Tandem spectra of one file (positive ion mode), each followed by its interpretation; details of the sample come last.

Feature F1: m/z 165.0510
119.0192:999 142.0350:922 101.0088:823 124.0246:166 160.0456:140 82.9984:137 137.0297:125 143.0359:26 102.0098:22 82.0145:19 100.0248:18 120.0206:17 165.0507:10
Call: Reads as magnesium adduct ion (MgC6H9N2O2+). CE 27.5.

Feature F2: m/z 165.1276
137.0962:999[C9H13O+ (C2H4 lost)] 165.1276:515[precursor] 109.1016:381[C8H13+ (C3H4O lost)] 95.0861:321[C7H11+ (C4H6O lost)] 81.0706:248[C6H9+ (C5H8O lost)] 67.0551:223[C5H7+ (C6H10O lost)] 147.0442:222 119.0858:199[C9H11+ (C2H6O lost)] 121.1014:198[C9H13+ (C2H4O lost)] 109.0652:189[C7H9O+ (C4H8 lost)] 123.1171:176[C9H15+ (C2H2O lost)] 105.0704:162[C8H9+ (C3H8O lost)] 119.0192:159 147.1168:158[C11H15+ (H2O lost)] 69.0343:150[C4H5O+ (C7H12 lost)] 142.0350:148 107.0859:139[C8H11+ (C3H6O lost)] 123.0807:133[C8H11O+ (C3H6 lost)] 93.0705:130[C7H9+ (C4H8O lost)] 91.0548:119[C7H7+ (C4H10O lost)] 79.0549:88[C6H7+ (C5H10O lost)] 119.0495:85 101.0087:77 55.0551:72[C4H7+] 95.0499:71[C6H7O+ (C5H10 lost)] 122.0727:61 83.0499:52[C5H7O+ (C6H10 lost)] 85.0292:51
Call: C11H17O+; most likely C11H16O as [M+H]+. No structure assigned. CE 27.5.
Candidates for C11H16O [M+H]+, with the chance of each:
  bicyclo[5.3.1]undec-7-en-2-one, O=C1CCCCC2=CCCC1C2 10%
  other 90%

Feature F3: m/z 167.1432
123.0443:999 95.0861:785[C7H11+ (C4H8O lost)] 107.0860:542[C8H11+ (C3H8O lost)] 78.0471:533[C6H6+•] 93.0705:457[C7H9+ (C4H10O lost)] 81.0706:433[C6H9+ (C5H10O lost)] 79.0549:423[C6H7+ (C5H12O lost)] 71.0499:333[C4H7O+ (C7H12 lost)] 121.1015:324[C9H13+ (C2H6O lost)] 124.0522:319 149.1326:276[C11H17+ (H2O lost)] 67.0551:238[C5H7+] 152.0470:233 55.0551:219[C4H7+] 107.0496:219 121.0167:219 151.0391:219 109.1015:214[C8H13+ (C3H6O lost)] 106.0417:209 69.0708:195[C5H9+ (C6H10O lost)] 167.1429:195[precursor] 139.0757:171 91.0548:152[C7H7+ (C4H12O lost)] 144.0321:152 73.0654:124[C4H9O+ (C7H10 lost)] 95.0499:124[C6H7O+ (C5H12 lost)] 123.1171:95[C9H15+ (C2H4O lost)] 83.0497:90[C5H7O+ (C6H12 lost)]
Call: C11H19O+; most likely C11H18O as [M+H]+. No structure assigned. CE 27.5.
Candidates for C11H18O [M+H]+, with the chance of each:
  2-(4-methylcyclohex-3-en-1-yl)but-3-en-2-ol, C=CC(C)(O)C1CC=C(C)CC1 25%
  Nopol, CC1(C)C2CC=C(CCO)C1C2 5%
  other 70%

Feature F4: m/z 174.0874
114.0553:999[C5H8NO2+ (CH4N2O lost)] 70.0659:235[C4H8N+] 174.0875:85[precursor] 60.0564:33 71.0500:25 68.0502:23 116.0708:22 96.0448:15 115.0394:15 86.0607:13 128.0819:12 130.0978:12 112.0874:10
Call: Tentatively 2-oxoarginine, N=C(N)NCCCC(=O)C(=O)O (C6H11N3O3, [M+H]+). Likely class: Carboxylic acids and derivatives. CE 27.5.
Candidates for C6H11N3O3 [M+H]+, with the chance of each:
  2-oxoarginine, N=C(N)NCCCC(=O)C(=O)O 70%
  other 30%

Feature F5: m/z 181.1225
98.9760:999 123.0808:952[C8H11O+ (C3H6O lost)] 116.9864:461 121.1016:324[C9H13+ (C2H4O2 lost)] 79.0551:147[C6H7+] 134.9966:140 97.0655:133[C6H9O+ (C5H8O lost)] 93.0705:123[C7H9+ (C4H8O2 lost)] 95.0862:113[C7H11+ (C4H6O2 lost)] 181.1226:104[precursor] 163.1121:89[C11H15O+ (H2O lost)] 83.0499:83[C5H7O+ (C6H10O lost)] 135.1171:81[C10H15+ (CH2O2 lost)] 56.9657:79 107.0859:77[C8H11+ (C3H6O2 lost)] 67.0551:67[C5H7+] 125.0601:64[C7H9O2+ (C4H8 lost)] 95.0498:62[C6H7O+ (C5H10O lost)] 69.0344:60[C4H5O+] 121.0652:58[C8H9O+ (C3H8O lost)] 91.0550:55[C7H7+ (C4H10O2 lost)] 105.0703:48[C8H9+ (C3H8O2 lost)] 145.1013:47[C11H13+ (2 H2O lost)] 69.0707:45[C5H9+] 81.0707:45[C6H9+] 109.1018:43[C8H13+ (C3H4O2 lost)] 140.0018:43 149.0599:41
Call: C11H17O2+; most likely C11H16O2 as [M+H]+. No structure assigned. CE 27.5.
Candidates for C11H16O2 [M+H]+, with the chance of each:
  Dihydroactinidiolide, CC1(C)CCCC2(C)OC(=O)C=C12 9%
  4-(4-methylpent-3-enyl)-2,3-dihydropyran-6-one, CC(C)=CCCC1=CC(=O)OCC1 7%
  3-hexyl-5-methylidenefuran-2-one, C=C1C=C(CCCCCC)C(=O)O1 5%
  other 79%

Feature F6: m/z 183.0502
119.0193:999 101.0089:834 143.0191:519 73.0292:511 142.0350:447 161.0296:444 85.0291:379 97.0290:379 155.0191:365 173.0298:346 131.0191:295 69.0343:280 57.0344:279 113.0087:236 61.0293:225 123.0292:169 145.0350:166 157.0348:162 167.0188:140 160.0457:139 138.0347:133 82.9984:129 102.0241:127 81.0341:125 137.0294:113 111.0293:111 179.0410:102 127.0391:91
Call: Precursor loses C2H4 to 155.0191, C2H4O2 to 123.0292. Formula: undetermined. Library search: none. CE 27.5.

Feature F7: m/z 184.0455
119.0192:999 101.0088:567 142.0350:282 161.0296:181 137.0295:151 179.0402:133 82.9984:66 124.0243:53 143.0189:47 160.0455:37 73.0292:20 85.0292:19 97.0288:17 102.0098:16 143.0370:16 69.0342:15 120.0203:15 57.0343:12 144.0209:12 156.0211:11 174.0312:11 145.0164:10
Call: Reads as magnesium adduct ion (MgC6H10NO4+). CE 27.5.

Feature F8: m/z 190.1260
190.1260:999[precursor] 134.0635:332[C5H12NOS+ (C4H8 lost)] 78.0015:273[CH4NOS+] 57.0707:173[C4H9+] 86.0971:72[C5H12N+] 130.0653:32 59.9910:31[CH2NS+] 144.0806:28 148.0788:27[C6H14NOS+ (C3H6 lost)] 149.0234:25 124.0465:18 162.0549:16 56.9655:10 91.0544:10 118.0656:10 130.0367:9 147.0438:9 172.0760:9 55.0551:8 102.0337:8 105.0704:8 92.0171:7 95.0861:7 116.0529:7 93.0704:6 107.0855:6 111.0448:6 121.1015:6
Call: C9H20NOS+; most likely C9H19NOS as [M+H]+. No structure assigned. CE 27.5.

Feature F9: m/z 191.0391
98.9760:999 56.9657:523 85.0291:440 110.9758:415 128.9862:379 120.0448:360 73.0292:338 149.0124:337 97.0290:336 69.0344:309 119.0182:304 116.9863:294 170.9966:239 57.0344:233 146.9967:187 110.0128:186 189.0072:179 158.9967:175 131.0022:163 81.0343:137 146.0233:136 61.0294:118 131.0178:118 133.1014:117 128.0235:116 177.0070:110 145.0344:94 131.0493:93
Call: Precursor loses C2H4O2 to 131.0178. Fragments with one fitting formula: 97.0290 C5H5O2+, 85.0291 C4H5O2+, 81.0343 C5H5O+. Formula: undetermined. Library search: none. CE 27.5.

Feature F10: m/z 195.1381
163.0391:999 93.0705:563[C7H9+] 107.0860:388[C8H11+ (C4H8O2 lost)] 79.0550:351[C6H7+] 81.0706:351[C6H9+] 69.0707:288[C5H9+] 133.0650:242[C9H9O+ (C3H10O lost)] 91.0549:235[C7H7+] 95.0861:202[C7H11+] 105.0704:181[C8H9+ (C4H10O2 lost)] 131.0858:179[C10H11+ (C2H8O2 lost)] 107.0496:177[C7H7O+ (C5H12O lost)] 121.1014:154[C9H13+ (C3H6O2 lost)] 67.0551:151[C5H7+] 159.1169:137[C12H15+ (2 H2O lost)] 177.0547:135 55.0551:129[C4H7+] 149.1327:123[C11H17+ (CH2O2 lost)] 71.0500:122[C4H7O+] 117.0703:121[C9H9+ (C3H10O2 lost)] 123.0808:111[C8H11O+ (C4H8O lost)] 121.0650:110[C8H9O+ (C4H10O lost)] 177.1639:105 109.0652:101[C7H9O+ (C5H10O lost)] 135.0441:98 135.1167:97[C10H15+ (C2H4O2 lost)] 119.0860:95[C9H11+ (C3H8O2 lost)] 177.1278:93[C12H17O+ (H2O lost)]
Call: Composition C12H19O2+; not identified further. CE 27.5.

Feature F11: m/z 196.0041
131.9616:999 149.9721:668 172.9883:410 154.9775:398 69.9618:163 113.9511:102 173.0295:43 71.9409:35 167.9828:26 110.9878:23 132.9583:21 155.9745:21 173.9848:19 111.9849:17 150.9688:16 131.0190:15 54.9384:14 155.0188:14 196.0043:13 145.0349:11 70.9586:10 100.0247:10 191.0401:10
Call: Reads as inorganic or metal-containing ion. CE 27.5.

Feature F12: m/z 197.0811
133.0286:999[C8H5O2+ (C2H8O2 lost)] 137.0599:670[C8H9O2+ (C2H4O2 lost)] 165.0549:470[C9H9O3+ (CH4O lost)] 91.0549:332[C7H7+] 132.9584:313 105.0340:256[C7H5O+ (C3H8O3 lost)] 109.0653:236[C7H9O+ (C3H4O3 lost)] 173.9850:236 150.9690:207 155.9742:195 111.9849:138 70.9587:128 119.0496:95[C8H7O+ (C2H6O3 lost)] 79.0549:92[C6H7+] 122.0367:74 81.0706:70[C6H9+] 72.9380:66 94.0419:61 197.0808:54[precursor] 77.0393:51[C6H5+] 107.0496:48[C7H7O+ (C3H6O3 lost)] 95.0498:46[C6H7O+] 135.0442:40[C8H7O2+ (C2H6O2 lost)] 167.0710:37 129.9951:32 98.9760:29 153.0555:28 147.0443:24
Call: C10H13O4+; most likely C10H12O4 as [M+H]+. No structure assigned. CE 27.5.
Candidates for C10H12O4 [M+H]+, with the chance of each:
  4-[(E)-2-hydroxyethenyl]-2,6-dimethoxyphenol, COc1cc(C=CO)cc(OC)c1O 35%
  other 65%

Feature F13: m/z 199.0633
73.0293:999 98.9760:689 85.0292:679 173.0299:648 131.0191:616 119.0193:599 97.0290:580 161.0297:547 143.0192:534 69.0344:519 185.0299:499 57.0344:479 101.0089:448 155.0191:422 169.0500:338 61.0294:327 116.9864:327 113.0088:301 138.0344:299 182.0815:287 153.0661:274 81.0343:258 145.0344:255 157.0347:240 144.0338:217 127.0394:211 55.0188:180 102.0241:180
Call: Fragments with one fitting formula: 81.0343 C5H5O+. Formula: undetermined. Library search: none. CE 27.5.

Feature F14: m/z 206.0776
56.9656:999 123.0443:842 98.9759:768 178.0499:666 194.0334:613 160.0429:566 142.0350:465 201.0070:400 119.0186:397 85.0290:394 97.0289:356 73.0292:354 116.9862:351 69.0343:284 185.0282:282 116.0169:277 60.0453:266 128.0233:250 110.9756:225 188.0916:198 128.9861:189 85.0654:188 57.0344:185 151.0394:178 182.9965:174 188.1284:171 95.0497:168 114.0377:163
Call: Fragments with one fitting formula: 123.0443 C7H7O2+, 97.0289 C5H5O2+, 95.0497 C6H7O+, 85.0654 C5H9O+, 85.0290 C4H5O2+, 73.0292 C3H5O2+. Formula: undetermined. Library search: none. CE 27.5.

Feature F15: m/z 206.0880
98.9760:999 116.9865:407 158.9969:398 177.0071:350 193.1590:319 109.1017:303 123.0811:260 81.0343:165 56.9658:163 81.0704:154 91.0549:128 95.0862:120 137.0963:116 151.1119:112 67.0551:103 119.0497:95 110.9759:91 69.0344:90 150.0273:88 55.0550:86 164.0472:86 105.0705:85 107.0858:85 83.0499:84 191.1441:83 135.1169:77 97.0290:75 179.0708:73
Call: Formula: undetermined. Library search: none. CE 27.5.

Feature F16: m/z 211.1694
167.0705:999 211.1693:997[precursor] 109.1017:925[C8H13+] 95.0861:828[C7H11+] 135.1170:744[C10H15+ (C3H8O2 lost)] 81.0706:686[C6H9+] 71.0500:631[C4H7O+] 175.1484:539[C13H19+ (2 H2O lost)] 123.1171:521[C9H15+ (C4H8O2 lost)] 179.0705:518 193.1589:506[C13H21O+ (H2O lost)] 67.0551:485[C5H7+] 137.0963:450[C9H13O+ (C4H10O lost)] 119.0859:431 107.0860:420[C8H11+] 93.0705:413[C7H9+] 133.1013:395[C10H13+ (C3H10O2 lost)] 55.0551:325[C4H7+] 123.0445:301 83.0499:300[C5H7O+] 69.0707:289[C5H9+] 69.0343:278[C4H5O+] 121.1015:274[C9H13+ (C4H10O2 lost)] 85.0655:262[C5H9O+] 105.0703:255[C8H9+] 83.0863:246[C6H11+] 123.0809:243[C8H11O+ (C5H12O lost)] 125.0964:243[C8H13O+ (C5H10O lost)]
Call: C13H23O2+; most likely C13H22O2 as [M+H]+. No structure assigned. CE 27.5.

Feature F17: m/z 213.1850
177.1640:999[C13H21+ (2 H2O lost)] 121.1015:588 99.0810:347[C6H11O+] 95.0861:341[C7H11+] 107.0860:306[C8H11+] 111.0809:173[C7H11O+] 195.1746:161[C13H23O+ (H2O lost)] 81.0706:160[C6H9+] 213.1852:152[precursor] 69.0707:143[C5H9+] 93.0705:132[C7H9+] 167.0706:125 135.1170:121[C10H15+ (C3H10O2 lost)] 83.0862:92[C6H11+] 109.1016:92[C8H13+] 137.1325:91[C10H17+ (C3H8O2 lost)] 55.0551:79[C4H7+] 107.0496:71 97.1017:66[C7H13+] 125.0963:56[C8H13O+ (C5H12O lost)] 79.0550:54[C6H7+] 149.1329:46[C11H17+ (C2H8O2 lost)] 67.0551:43[C5H7+] 71.0500:43[C4H7O+] 105.0704:43[C8H9+] 85.0655:40[C5H9O+] 195.1020:37 91.0549:36
Call: C13H25O2+; most likely C13H24O2 as [M+H]+. No structure assigned. CE 27.5.

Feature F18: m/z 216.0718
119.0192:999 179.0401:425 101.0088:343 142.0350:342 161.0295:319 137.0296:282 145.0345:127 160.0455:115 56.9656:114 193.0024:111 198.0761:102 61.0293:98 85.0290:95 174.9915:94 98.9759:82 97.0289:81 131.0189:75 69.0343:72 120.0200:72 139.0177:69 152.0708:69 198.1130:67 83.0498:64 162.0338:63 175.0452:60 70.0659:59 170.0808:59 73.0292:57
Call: Formula: undetermined. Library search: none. CE 27.5.

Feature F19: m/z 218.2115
218.2115:999[precursor] 88.0763:134[C4H10NO+] 200.2010:80[C12H26NO+ (H2O lost)] 70.0660:78[C4H8N+] 106.0867:76[C4H12NO2+] 57.0708:45[C4H9+] 102.0919:35[C5H12NO+] 71.0863:32[C5H11+] 174.1853:8[C10H24NO+ (C2H4O lost)] 156.1746:7[C10H22N+ (C2H6O2 lost)] 62.0607:5
Call: Tentatively 2-[2-hydroxyethyl(octyl)amino]ethanol, CCCCCCCCN(CCO)CCO (C12H27NO2, [M+H]+). CE 27.5.
Candidates, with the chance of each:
  2-[2-hydroxyethyl(octyl)amino]ethanol, CCCCCCCCN(CCO)CCO as [M+H]+ 60%
  Dodecanoic acid, CCCCCCCCCCCC(=O)O as [M+NH4]+ 7%
  other 33%

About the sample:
Source given for the study: Camellia sinensis
Acquired on: Q Exactive
Project: Reference metabolome of Camellia sinensis, several tissues, redundant spectra removed
